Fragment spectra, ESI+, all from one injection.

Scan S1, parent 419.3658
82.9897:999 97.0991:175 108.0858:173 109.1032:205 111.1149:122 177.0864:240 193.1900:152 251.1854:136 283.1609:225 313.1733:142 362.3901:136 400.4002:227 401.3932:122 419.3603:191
Ion formula probably C24H52O3P+. This scan alone may not settle the call. Some main peaks are unassigned, so the spectrum may be mixed. Retention time: 9.3 min.

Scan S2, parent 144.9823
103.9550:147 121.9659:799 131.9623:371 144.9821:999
Reads as inorganic or metal-containing ion. Retention time: 9.4 min.

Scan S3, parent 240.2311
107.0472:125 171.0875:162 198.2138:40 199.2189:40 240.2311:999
Ion formula probably C15H30NO+. This scan alone may not settle the call. Retention time: 9.4 min.

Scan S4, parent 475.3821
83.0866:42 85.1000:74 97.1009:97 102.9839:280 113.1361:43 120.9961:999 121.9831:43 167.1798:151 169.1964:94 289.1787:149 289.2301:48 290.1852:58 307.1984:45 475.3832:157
C27H55O4S+; most likely C27H54O4S as [M+H]+. No structure assigned. This scan alone may not settle the call. Retention time: 9.4 min.
Peak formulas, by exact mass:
  475.3832 C27H55O4S+ precursor
  167.1798 C12H23+
  120.9961 C3H5O3S+
  102.9839 C3H3O2S+
  97.1009 C7H13+
  85.1000 C6H13+
  83.0866 C6H11+

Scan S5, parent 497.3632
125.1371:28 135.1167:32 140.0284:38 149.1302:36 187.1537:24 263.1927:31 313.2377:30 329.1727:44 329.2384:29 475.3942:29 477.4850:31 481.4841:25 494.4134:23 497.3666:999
Ion formula C27H54NaO4S+; adduct and structure open. Another ion of the same compound would help confirm this. Retention time: 9.4 min.

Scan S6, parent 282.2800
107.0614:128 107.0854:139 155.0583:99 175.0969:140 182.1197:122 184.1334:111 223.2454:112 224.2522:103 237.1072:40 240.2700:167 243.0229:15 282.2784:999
Ion formula probably C18H36NO+. Retention time: 9.5 min.

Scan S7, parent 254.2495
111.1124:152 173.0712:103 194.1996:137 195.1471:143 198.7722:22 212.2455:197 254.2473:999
Ion formula probably C16H32NO+. This scan alone may not settle the call. Retention time: 9.5 min.

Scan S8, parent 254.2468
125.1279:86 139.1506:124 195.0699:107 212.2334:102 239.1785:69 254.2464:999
Ion formula probably C16H32NO+. This scan alone may not settle the call. Retention time: 9.5 min.

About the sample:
Source: Homo sapiens
Instrument: maXis
Material: saliva
Clinical group: healthy, caries free
Extract: methanol-water (4:1)
Method: C18 reverse phase, ESI positive, maXis
Dentition stage: Mixed
Study: Children Saliva
